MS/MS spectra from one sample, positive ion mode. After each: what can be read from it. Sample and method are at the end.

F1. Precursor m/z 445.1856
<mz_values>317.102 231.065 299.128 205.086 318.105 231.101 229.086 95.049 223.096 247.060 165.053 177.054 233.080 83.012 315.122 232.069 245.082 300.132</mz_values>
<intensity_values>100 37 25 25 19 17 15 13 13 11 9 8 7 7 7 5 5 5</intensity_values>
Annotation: Best ion formula, uncertain: C24H29O8+. This ion alone may not settle the call. Observed at 227 s.
Peaks: 317.102 C17H17O6+ | 315.122 C18H19O5+ | 299.128 C18H19O4+ | 247.060 C13H11O5+ | 245.082 C14H13O4+ | 233.080 C13H13O4+ | 231.101 C14H15O3+ | 231.065 C13H11O4+ | 229.086 C14H13O3+ | 223.096 C12H15O4+ | 205.086 C12H13O3+ | 177.054 C10H9O3+ | 165.053 C9H9O3+ | 95.049 C6H7O+ | 83.012 C4H3O2+

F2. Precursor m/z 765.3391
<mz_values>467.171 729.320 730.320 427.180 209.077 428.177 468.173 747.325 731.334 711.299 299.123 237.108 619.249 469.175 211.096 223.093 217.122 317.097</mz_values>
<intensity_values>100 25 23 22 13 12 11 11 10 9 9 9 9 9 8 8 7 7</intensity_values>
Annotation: Mass differences fit H2O to 747.325, 2 H2O to 729.320. Observed at 225 s.

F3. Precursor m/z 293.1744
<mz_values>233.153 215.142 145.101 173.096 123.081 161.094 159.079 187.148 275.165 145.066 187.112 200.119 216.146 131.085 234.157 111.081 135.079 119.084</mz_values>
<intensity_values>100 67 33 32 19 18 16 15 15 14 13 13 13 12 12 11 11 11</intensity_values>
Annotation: Likely formula C17H24O4 ([M+H]+, ion C17H25O4+). Observed at 230 s.
Peaks: 275.165 C17H23O3+ | 233.153 C15H21O2+ | 215.142 C15H19O+ | 200.119 C14H16O+• | 187.148 C14H19+ | 187.112 C13H15O+ | 173.096 C12H13O+ | 159.079 C11H11O+ | 145.101 C11H13+ | 135.079 C9H11O+ | 131.085 C10H11+ | 119.084 C9H11+ | 111.081 C7H11O+

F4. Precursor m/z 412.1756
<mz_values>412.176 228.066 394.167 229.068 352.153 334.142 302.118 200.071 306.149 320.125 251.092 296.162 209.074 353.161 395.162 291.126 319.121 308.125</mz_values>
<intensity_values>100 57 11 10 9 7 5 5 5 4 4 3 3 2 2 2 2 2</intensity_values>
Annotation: Likely formula C23H25NO6 ([M+H]+, ion C23H26NO6+). Observed at 232 s.
Peaks: 412.176 C23H26NO6+ precursor | 394.167 C23H24NO5+ | 352.153 C21H22NO4+ | 334.142 C21H20NO3+ | 306.149 C20H20NO2+ | 302.118 C20H16NO2+ | 251.092 C13H15O5+ | 228.066 C13H10NO3+ | 200.071 C12H10NO2+

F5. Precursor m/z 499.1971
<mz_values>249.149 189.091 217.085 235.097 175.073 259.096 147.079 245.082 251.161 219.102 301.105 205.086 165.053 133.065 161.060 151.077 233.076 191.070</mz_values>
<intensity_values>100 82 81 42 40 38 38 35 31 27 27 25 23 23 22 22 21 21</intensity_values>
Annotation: Best ion formula, uncertain: C27H31O9+. Observed at 208 s.
Peaks: 301.105 C17H17O5+ | 259.096 C15H15O4+ | 249.149 C15H21O3+ | 245.082 C14H13O4+ | 235.097 C13H15O4+ | 219.102 C13H15O3+ | 217.085 C13H13O3+ | 205.086 C12H13O3+ | 191.070 C11H11O3+ | 189.091 C12H13O2+ | 165.053 C9H9O3+ | 161.060 C10H9O2+ | 147.079 C10H11O+ | 133.065 C9H9O+

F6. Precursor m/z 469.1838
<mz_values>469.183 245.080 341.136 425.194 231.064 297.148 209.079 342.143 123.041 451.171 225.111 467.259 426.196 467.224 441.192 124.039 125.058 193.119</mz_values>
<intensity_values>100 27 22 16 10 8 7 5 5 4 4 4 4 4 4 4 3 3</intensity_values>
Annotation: Likely formula C24H30O8 ([M+Na]+, ion C24H30NaO8+). This ion alone may not settle the call. Observed at 240 s.
Peaks: 469.183 C24H30NaO8+ precursor | 451.171 C24H28NaO7+ | 425.194 C23H30NaO6+ | 297.148 C19H21O3+ | 245.080 C14H13O4+ | 225.111 C12H17O4+ | 193.119 C10H18NaO2+ | 125.058 C5H10NaO2+

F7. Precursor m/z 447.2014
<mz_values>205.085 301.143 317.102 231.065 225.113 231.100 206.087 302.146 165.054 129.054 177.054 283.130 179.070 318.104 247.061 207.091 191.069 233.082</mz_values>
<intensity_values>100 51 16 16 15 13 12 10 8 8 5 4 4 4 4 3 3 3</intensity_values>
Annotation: Likely formula C24H30O8 ([M+H]+, ion C24H31O8+). Observed at 238 s.
Peaks: 317.102 C17H17O6+ | 301.143 C18H21O4+ | 283.130 C18H19O3+ | 231.100 C14H15O3+ | 231.065 C13H11O4+ | 225.113 C12H17O4+ | 205.085 C12H13O3+ | 177.054 C10H9O3+ | 165.054 C9H9O3+ | 129.054 C6H9O3+

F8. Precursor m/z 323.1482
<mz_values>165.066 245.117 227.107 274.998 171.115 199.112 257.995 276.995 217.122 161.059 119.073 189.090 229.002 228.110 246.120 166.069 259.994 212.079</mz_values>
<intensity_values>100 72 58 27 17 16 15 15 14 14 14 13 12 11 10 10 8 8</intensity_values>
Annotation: Likely formula C17H22O6 ([M+H]+, ion C17H23O6+). Some main peaks are unassigned, so the spectrum may be mixed. Observed at 189 s.

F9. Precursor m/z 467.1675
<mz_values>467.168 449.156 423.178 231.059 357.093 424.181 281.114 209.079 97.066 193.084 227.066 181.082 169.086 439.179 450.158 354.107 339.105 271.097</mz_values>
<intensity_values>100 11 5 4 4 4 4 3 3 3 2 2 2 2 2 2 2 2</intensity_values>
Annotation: Best ion formula, uncertain: C24H28NaO8+. Observed at 227 s.
Peaks: 467.168 C24H28NaO8+ precursor | 449.156 C24H26NaO7+ | 423.178 C23H28NaO6+ | 357.093 C17H18NaO7+ | 281.114 C16H18NaO3+ | 271.097 C16H15O4+ | 227.066 C12H12NaO3+ | 169.086 C9H13O3+

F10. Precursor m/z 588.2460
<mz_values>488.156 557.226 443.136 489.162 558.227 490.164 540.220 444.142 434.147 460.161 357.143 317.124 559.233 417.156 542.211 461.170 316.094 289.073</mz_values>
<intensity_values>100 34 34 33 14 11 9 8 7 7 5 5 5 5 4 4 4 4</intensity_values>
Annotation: Ranked ion formulas (unconfirmed): C30H38NO11+ 0.26. Observed at 199 s.

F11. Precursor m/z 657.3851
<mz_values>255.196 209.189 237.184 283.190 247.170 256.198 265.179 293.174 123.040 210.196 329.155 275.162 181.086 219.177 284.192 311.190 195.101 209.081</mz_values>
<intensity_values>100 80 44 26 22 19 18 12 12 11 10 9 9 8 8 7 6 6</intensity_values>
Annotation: Best ion formula, uncertain: C34H57O12+. A better scan would help confirm this. Observed at 276 s.
Peaks: 329.155 C23H21O2+ | 293.174 C17H25O4+ | 283.190 C16H27O4+ | 275.162 C17H23O3+ | 265.179 C16H25O3+ | 255.196 C15H27O3+ | 247.170 C16H23O2+ | 237.184 C15H25O2+ | 209.189 C14H25O+
Chance of each structure for C17H28O6 [2M+H]+: CCCCCCCCCCC(C(=O)O)C1(C(=O)O)CCC(=O)O1 (0.30) | 2,16-dioxoheptadecanedioic acid, O=C(O)C(=O)CCCCCCCCCCCCCC(=O)C(=O)O (0.04) | other (0.66)

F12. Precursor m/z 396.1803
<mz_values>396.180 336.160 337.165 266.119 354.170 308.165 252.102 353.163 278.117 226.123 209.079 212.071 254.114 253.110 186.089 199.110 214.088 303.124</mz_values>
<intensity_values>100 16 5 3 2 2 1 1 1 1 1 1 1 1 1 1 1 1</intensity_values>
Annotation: Likely formula C23H25NO5 ([M+H]+, ion C23H26NO5+). Observed at 249 s.
Peaks: 396.180 C23H26NO5+ precursor | 354.170 C21H24NO4+ | 336.160 C21H22NO3+ | 308.165 C20H22NO2+ | 303.124 C17H19O5+ | 278.117 C18H16NO2+ | 266.119 C17H16NO2+ | 252.102 C16H14NO2+ | 226.123 C15H16NO+ | 212.071 C13H10NO2+ | 199.110 C14H15O+

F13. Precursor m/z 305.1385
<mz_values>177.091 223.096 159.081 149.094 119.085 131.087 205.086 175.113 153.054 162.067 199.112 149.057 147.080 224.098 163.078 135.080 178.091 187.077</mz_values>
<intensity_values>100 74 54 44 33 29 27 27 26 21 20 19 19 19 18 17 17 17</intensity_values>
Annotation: Best ion formula, uncertain: C17H21O5+. Observed at 197 s.
Peaks: 223.096 C12H15O4+ | 205.086 C12H13O3+ | 199.112 C14H15O+ | 177.091 C11H13O2+ | 175.113 C12H15O+ | 162.067 C10H10O2+• | 159.081 C11H11O+ | 153.054 C8H9O3+ | 147.080 C10H11O+ | 135.080 C9H11O+ | 119.085 C9H11+

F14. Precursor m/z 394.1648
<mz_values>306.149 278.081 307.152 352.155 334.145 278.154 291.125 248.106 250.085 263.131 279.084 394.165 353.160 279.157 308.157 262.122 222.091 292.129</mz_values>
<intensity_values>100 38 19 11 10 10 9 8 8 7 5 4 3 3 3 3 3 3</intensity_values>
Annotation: Likely formula C23H23NO5 ([M+H]+, ion C23H24NO5+). Observed at 244 s.
Peaks: 394.165 C23H24NO5+ precursor | 352.155 C21H22NO4+ | 334.145 C21H20NO3+ | 306.149 C20H20NO2+ | 278.154 C19H20NO+ | 278.081 C17H12NO3+ | 250.085 C16H12NO2+ | 248.106 C17H14NO+

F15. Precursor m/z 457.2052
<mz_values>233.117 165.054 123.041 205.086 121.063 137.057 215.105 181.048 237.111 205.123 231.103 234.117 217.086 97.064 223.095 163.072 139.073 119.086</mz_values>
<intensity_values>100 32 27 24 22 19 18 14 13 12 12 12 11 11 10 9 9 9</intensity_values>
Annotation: Fragments with one fitting formula: 119.086 C9H11+. Ranked ion formulas (unconfirmed): C20H34NaO10+ 0.18. Observed at 270 s.

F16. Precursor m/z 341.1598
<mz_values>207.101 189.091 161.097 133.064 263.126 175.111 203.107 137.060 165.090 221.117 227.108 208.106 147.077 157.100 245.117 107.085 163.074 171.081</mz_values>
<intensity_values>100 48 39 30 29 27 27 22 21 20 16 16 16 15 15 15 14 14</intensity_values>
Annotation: Likely formula C17H24O7 ([M+H]+, ion C17H25O7+). Observed at 167 s.
Peaks: 263.126 C15H19O4+ | 245.117 C15H17O3+ | 221.117 C13H17O3+ | 207.101 C12H15O3+ | 203.107 C13H15O2+ | 189.091 C12H13O2+ | 175.111 C12H15O+ | 171.081 C12H11O+ | 165.090 C10H13O2+ | 163.074 C10H11O2+ | 161.097 C11H13O+ | 157.100 C12H13+ | 133.064 C9H9O+ | 107.085 C8H11+

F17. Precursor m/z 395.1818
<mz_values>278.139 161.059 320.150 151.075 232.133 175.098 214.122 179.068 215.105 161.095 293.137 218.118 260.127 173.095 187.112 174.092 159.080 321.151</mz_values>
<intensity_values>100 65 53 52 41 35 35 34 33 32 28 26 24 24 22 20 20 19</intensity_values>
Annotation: Mass differences fit C2H5NO2 to 320.150. Ranked ion formulas (unconfirmed): C19H27N2O7+ 0.32. Observed at 172 s.

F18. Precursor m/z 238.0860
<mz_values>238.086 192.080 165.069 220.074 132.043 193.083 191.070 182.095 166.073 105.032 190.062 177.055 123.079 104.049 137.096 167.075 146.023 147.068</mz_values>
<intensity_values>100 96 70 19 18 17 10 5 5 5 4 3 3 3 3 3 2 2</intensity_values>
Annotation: Mass differences fit H2O to 220.074, CH2O2 to 192.080. Ranked ion formulas (unconfirmed): C15H12NO2+ 0.96. The first would be C15H11NO2 as [M+H]+. Under C15H12NO2+: fragments: 220.074 C15H10NO+, 192.080 C14H10N+, 165.069 C13H9+. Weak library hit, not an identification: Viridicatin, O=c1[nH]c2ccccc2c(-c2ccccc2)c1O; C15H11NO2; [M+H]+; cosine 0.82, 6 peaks. Observed at 240 s.

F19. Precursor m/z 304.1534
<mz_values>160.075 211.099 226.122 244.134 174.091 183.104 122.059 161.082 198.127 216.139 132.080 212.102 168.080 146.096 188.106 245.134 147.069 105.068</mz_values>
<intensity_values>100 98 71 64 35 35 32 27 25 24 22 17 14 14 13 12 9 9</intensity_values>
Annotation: Likely formula C17H21NO4 ([M+H]+, ion C17H22NO4+). Observed at 220 s.
Peaks: 244.134 C15H18NO2+ | 226.122 C15H16NO+ | 216.139 C14H18NO+ | 211.099 C14H13NO+• | 198.127 C14H16N+ | 188.106 C12H14NO+ | 183.104 C13H13N+• | 174.091 C11H12NO+ | 168.080 C12H10N+ | 161.082 C10H11NO+• | 160.075 C10H10NO+ | 146.096 C10H12N+ | 132.080 C9H10N+ | 122.059 C7H8NO+ | 105.068 C8H9+

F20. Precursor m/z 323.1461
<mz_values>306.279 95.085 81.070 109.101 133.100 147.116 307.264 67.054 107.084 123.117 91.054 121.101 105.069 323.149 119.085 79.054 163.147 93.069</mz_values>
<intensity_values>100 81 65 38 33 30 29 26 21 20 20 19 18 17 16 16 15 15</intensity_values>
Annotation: Best ion formula, uncertain: C15H24NaO6+. The call may need more than this one scan. Observed at 328 s.
Peaks: 323.149 C15H24NaO6+ precursor | 163.147 C12H19+ | 147.116 C11H15+ | 133.100 C10H13+ | 123.117 C9H15+ | 121.101 C9H13+ | 119.085 C9H11+ | 109.101 C8H13+ | 105.069 C8H9+ | 95.085 C7H11+ | 93.069 C7H9+ | 91.054 C7H7+ | 81.070 C6H9+ | 79.054 C6H7+ | 67.054 C5H7+

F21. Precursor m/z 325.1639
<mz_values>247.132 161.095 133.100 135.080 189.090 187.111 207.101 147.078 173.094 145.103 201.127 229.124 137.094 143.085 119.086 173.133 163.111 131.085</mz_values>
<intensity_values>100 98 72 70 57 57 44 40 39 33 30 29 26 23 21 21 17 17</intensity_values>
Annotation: Best ion formula, uncertain: C17H25O6+. Observed at 192 s.
Peaks: 247.132 C15H19O3+ | 229.124 C15H17O2+ | 207.101 C12H15O3+ | 201.127 C14H17O+ | 189.090 C12H13O2+ | 187.111 C13H15O+ | 173.133 C13H17+ | 163.111 C11H15O+ | 161.095 C11H13O+ | 143.085 C11H11+ | 135.080 C9H11O+ | 131.085 C10H11+ | 119.086 C9H11+

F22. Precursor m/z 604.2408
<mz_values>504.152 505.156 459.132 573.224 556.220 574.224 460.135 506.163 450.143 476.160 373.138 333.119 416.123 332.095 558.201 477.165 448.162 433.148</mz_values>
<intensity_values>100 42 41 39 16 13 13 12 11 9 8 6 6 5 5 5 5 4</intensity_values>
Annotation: Ranked ion formulas (unconfirmed): C25H43NNaO12S+ 0.12. Observed at 214 s.

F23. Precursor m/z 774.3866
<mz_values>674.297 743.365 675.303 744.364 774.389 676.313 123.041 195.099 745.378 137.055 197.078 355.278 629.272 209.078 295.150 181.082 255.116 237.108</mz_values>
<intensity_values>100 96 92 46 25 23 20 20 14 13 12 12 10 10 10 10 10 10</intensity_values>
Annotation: Best ion formula, uncertain: C43H53N5NaO7+. Class: Indoles and derivatives. Observed at 348 s.
Peaks: 774.389 C43H53N5NaO7+ precursor | 745.378 C42H52N5NaO6+• | 743.365 C42H50N5NaO6+•

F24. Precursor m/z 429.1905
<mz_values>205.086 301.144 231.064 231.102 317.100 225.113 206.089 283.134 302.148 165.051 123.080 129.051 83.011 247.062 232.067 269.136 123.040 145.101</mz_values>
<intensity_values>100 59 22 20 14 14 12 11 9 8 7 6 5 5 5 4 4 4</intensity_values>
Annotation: Best ion formula, uncertain: C24H29O7+. Observed at 239 s.
Peaks: 317.100 C17H17O6+ | 301.144 C18H21O4+ | 283.134 C18H19O3+ | 269.136 C14H21O5+ | 231.102 C14H15O3+ | 231.064 C13H11O4+ | 225.113 C12H17O4+ | 205.086 C12H13O3+

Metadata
Sample origin: Wardomyces inflatus
MS platform: impact HD
Preparation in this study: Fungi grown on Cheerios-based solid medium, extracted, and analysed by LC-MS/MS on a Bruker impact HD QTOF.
Medium: Cheerios-based medium
Material: fungal culture extract
Study: Metabolomic fungi samples grown on a Cheerios-based medium UPDATED
